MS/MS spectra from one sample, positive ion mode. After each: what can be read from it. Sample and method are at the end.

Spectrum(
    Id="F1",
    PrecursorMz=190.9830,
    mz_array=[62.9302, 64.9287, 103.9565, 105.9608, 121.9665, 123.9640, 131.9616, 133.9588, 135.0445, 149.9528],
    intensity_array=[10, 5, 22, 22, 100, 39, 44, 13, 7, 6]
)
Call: Reads as inorganic or metal-containing ion. RT 12 s.

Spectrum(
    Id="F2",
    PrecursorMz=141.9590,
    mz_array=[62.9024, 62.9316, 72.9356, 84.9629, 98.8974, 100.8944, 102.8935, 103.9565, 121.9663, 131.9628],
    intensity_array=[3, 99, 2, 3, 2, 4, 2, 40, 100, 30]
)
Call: Reads as inorganic or metal-containing ion. RT 292 s.

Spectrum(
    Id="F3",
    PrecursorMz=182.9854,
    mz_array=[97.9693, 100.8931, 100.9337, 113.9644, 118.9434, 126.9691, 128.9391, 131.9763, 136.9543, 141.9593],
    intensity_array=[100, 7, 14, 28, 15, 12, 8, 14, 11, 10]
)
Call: Reads as inorganic or metal-containing ion. RT 153 s.

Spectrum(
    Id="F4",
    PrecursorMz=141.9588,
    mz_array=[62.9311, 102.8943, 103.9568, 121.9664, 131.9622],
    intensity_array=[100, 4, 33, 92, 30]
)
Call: Reads as inorganic or metal-containing ion. RT 195 s.

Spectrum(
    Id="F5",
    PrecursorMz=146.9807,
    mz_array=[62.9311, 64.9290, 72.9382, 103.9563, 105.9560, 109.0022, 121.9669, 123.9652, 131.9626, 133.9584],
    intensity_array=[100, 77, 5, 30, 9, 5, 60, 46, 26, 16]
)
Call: Reads as inorganic or metal-containing ion. RT 141 s.

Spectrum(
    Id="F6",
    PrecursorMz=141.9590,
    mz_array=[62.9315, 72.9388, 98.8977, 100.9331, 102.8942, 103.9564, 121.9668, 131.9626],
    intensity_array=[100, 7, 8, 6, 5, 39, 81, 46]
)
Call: Reads as inorganic or metal-containing ion. RT 228 s.

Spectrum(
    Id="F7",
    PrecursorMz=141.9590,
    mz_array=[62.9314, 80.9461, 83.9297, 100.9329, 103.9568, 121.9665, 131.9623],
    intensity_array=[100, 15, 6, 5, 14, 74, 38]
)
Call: Reads as inorganic or metal-containing ion. RT 164 s.

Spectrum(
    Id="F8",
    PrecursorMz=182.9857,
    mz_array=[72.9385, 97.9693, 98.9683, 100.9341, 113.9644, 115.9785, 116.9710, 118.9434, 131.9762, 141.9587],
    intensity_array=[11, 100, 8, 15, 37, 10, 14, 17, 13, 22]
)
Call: Reads as inorganic or metal-containing ion. RT 91 s.

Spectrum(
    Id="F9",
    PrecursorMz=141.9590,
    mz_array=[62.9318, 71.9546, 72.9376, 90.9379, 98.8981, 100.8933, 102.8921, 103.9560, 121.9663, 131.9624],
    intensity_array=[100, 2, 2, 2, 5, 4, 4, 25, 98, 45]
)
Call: Reads as inorganic or metal-containing ion. RT 323 s.

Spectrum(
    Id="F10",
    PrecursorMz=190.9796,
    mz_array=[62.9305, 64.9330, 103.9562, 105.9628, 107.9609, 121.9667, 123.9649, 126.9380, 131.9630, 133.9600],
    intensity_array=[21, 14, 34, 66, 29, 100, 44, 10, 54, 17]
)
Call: Reads as inorganic or metal-containing ion. RT 11 s.

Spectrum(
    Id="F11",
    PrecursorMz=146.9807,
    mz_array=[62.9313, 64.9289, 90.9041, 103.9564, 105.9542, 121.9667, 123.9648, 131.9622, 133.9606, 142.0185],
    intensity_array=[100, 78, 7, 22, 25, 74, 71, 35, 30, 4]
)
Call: Reads as inorganic or metal-containing ion. RT 205 s.

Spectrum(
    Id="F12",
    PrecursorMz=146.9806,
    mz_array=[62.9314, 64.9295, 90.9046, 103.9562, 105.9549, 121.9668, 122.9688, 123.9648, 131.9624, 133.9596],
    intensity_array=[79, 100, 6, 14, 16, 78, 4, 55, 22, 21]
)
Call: Reads as inorganic or metal-containing ion. RT 299 s.

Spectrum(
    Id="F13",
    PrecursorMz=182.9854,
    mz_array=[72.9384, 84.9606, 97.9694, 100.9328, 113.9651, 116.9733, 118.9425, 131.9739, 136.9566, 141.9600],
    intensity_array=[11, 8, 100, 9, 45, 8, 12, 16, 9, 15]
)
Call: Reads as inorganic or metal-containing ion. RT 58 s.

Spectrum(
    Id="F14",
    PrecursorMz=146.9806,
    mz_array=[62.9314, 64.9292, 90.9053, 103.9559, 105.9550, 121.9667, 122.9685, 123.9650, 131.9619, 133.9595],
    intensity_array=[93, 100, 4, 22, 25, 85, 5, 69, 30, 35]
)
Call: Reads as inorganic or metal-containing ion. RT 238 s.

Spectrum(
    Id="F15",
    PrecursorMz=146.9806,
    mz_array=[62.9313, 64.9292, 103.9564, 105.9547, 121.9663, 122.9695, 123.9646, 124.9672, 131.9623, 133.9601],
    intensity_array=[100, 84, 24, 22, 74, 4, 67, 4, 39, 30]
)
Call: Reads as inorganic or metal-containing ion. RT 15 s.

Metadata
Acquired on: maXis
Sample metadata: run type: blank
Project: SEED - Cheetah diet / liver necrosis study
